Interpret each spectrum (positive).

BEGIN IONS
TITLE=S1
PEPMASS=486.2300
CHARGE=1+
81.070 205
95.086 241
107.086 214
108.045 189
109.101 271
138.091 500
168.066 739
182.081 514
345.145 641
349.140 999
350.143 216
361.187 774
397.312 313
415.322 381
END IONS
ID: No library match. No formula scored well. By mass alone: 109.101 C8H13+, 107.086 C8H11+, 95.086 C7H11+, 81.070 C6H9+. Observed at 3.0 min.

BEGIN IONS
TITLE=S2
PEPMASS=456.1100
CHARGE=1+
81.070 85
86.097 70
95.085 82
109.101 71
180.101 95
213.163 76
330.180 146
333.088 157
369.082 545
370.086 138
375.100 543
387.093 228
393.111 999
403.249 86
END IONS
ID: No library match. No formula scored well. By mass alone: 109.101 C8H13+, 95.085 C7H11+, 86.097 C5H12N+, 81.070 C6H9+. Observed at 3.1 min.

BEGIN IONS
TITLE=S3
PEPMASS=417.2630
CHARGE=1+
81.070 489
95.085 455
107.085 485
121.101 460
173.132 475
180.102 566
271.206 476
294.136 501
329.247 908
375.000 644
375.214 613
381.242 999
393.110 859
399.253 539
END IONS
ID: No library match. No formula scored well. Neutral losses: H2O to 399.253, 2 H2O to 381.242, C6H10O4 to 271.206. By mass alone: 173.132 C13H17+, 107.085 C8H11+, 95.085 C7H11+, 81.070 C6H9+. Observed at 3.1 min.

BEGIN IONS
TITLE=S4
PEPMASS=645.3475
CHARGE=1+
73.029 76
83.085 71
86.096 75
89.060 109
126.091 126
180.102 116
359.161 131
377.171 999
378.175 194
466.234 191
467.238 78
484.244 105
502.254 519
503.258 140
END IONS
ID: Ion C33H49N4O9+, likely [M+H]+ of C33H48N4O9; structure open. (p = 0.76). Observed at 3.1 min.
Fragment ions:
- 73.029 C3H5O2+
- 83.085 C6H11+
- 86.096 C5H12N+
- 126.091 C7H12NO+
- 180.102 C10H14NO2+
- 359.161 C19H23N2O5+
- 377.171 C19H25N2O6+
- 466.234 C26H32N3O5+
- 484.244 C26H34N3O6+
- 502.254 C26H36N3O7+

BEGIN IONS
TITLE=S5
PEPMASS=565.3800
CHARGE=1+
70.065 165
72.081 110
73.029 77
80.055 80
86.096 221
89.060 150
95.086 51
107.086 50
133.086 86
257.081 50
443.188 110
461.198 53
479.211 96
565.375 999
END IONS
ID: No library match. No formula scored well. By mass alone: 107.086 C8H11+, 95.086 C7H11+, 89.060 C4H9O2+, 86.096 C5H12N+, 73.029 C3H5O2+, 72.081 C4H10N+, 70.065 C4H8N+. Observed at 3.2 min.

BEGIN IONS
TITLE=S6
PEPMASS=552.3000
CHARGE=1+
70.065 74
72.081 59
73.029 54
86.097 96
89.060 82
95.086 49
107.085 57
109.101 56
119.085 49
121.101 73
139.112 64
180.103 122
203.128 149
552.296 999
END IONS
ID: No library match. Formula candidates: C29H46NO7S+ (score 0.11, explains 96%). By mass alone: 119.085 C9H11+, 109.101 C8H13+, 107.085 C8H11+, 95.086 C7H11+, 89.060 C4H9O2+, 86.097 C5H12N+, 73.029 C3H5O2+, 72.081 C4H10N+, 70.065 C4H8N+. Observed at 3.2 min.

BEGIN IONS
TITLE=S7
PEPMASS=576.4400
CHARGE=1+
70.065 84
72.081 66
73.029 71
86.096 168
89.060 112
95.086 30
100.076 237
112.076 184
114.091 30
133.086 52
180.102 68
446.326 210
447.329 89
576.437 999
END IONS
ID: Ion C33H58N3O5+, likely [M+H]+ of C33H57N3O5; structure open. (p = 0.71). Observed at 3.2 min.
Fragment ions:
- 70.065 C4H8N+
- 72.081 C4H10N+
- 73.029 C3H5O2+
- 86.096 C5H12N+
- 95.086 C7H11+
- 100.076 C5H10NO+
- 112.076 C6H10NO+
- 114.091 C6H12NO+
- 180.102 C10H14NO2+
- 446.326 C27H44NO4+
- 576.437 precursor
Ranked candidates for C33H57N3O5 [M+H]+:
- CC(=O)NCCCCNCCCNC(=O)CCC(C)C1CCC2C3C(O)CC4CC(O)CCC4(C)C3CC(=O)C12C (in silico) 7%
- CC(=O)NCCCNCCCCNC(=O)CCC(C)C1CCC2C3C(O)CC4CC(O)CCC4(C)C3CC(=O)C12C (in silico) 3%
- something else 90%

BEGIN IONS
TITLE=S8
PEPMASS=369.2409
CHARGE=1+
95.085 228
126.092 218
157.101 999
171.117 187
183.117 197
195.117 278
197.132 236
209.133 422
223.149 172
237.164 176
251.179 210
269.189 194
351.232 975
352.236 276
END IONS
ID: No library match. No formula scored well. Neutral losses: H2O to 351.232. By mass alone: 171.117 C13H15+, 157.101 C12H13+, 95.085 C7H11+. Observed at 3.3 min.

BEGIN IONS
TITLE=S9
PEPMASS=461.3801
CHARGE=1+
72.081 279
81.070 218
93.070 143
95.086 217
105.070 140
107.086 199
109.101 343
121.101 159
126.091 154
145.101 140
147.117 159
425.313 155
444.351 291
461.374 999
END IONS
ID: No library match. No formula scored well. By mass alone: 147.117 C11H15+, 145.101 C11H13+, 109.101 C8H13+, 107.086 C8H11+, 105.070 C8H9+, 95.086 C7H11+, 93.070 C7H9+, 81.070 C6H9+, 72.081 C4H10N+. Observed at 3.5 min.

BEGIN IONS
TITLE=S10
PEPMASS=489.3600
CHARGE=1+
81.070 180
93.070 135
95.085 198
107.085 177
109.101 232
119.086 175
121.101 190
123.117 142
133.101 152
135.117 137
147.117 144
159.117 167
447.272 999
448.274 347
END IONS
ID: The ion is C30H49O5+. (p = 0.99). Observed at 3.7 min.
Fragment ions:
- 81.070 C6H9+
- 93.070 C7H9+
- 95.085 C7H11+
- 107.085 C8H11+
- 109.101 C8H13+
- 119.086 C9H11+
- 123.117 C9H15+
- 133.101 C10H13+
- 135.117 C10H15+
- 147.117 C11H15+
- 159.117 C12H15+

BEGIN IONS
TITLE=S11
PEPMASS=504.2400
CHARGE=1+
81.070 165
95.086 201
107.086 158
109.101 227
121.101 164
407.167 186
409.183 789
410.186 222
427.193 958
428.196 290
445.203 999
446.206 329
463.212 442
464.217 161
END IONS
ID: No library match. Formula candidates: C30H34NO6+ (score 0.11, explains 92%). By mass alone: 109.101 C8H13+, 107.086 C8H11+, 95.086 C7H11+, 81.070 C6H9+. Observed at 3.7 min.

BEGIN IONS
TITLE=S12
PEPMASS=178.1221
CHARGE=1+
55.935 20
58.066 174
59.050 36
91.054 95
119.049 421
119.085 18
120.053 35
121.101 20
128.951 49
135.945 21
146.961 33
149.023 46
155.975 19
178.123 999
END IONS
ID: [M]+ of C11H16NO; best candidate, uncertain: trimethyl(phenacyl)azanium, C[N+](C)(C)CC(=O)c1ccccc1. (p = 0.62). Observed at 3.8 min.
Fragment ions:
- 58.066 C3H8N+
- 59.050 C3H7O+
- 91.054 C7H7+
- 119.049 C8H7O+
- 119.085 C9H11+
- 178.123 precursor
Ranked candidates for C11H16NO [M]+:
- trimethyl(phenacyl)azanium, C[N+](C)(C)CC(=O)c1ccccc1 62%
- something else 38%

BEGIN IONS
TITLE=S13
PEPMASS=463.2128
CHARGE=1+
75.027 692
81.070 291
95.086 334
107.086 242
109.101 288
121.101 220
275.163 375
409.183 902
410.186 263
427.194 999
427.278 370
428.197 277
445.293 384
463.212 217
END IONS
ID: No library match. No formula scored well. Neutral losses: 2 H2O to 427.194, 3 H2O to 409.183. By mass alone: 109.101 C8H13+, 107.086 C8H11+, 95.086 C7H11+, 81.070 C6H9+. Observed at 3.8 min.

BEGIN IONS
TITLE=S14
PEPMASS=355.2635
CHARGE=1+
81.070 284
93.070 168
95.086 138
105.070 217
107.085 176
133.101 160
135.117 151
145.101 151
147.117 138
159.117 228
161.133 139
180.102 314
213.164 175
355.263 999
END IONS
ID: The ion is C24H35O2+. Class: Steroids and steroid derivatives. (p = 1.00). Observed at 3.8 min.
Fragment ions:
- 81.070 C6H9+
- 93.070 C7H9+
- 95.086 C7H11+
- 105.070 C8H9+
- 107.085 C8H11+
- 133.101 C10H13+
- 135.117 C10H15+
- 145.101 C11H13+
- 147.117 C11H15+
- 159.117 C12H15+
- 161.133 C12H17+
- 213.164 C16H21+
- 355.263 precursor

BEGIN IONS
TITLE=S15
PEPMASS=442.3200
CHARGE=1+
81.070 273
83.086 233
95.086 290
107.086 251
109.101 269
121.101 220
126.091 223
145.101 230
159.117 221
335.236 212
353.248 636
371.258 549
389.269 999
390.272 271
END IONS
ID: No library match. No formula scored well. By mass alone: 159.117 C12H15+, 145.101 C11H13+, 109.101 C8H13+, 107.086 C8H11+, 95.086 C7H11+, 83.086 C6H11+, 81.070 C6H9+. Observed at 3.8 min.

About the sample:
Organism or sample type: Rattus norvegicus
Acquired on: Q Exactive
Material: feces
Project: ONR RatStudy
MassIVE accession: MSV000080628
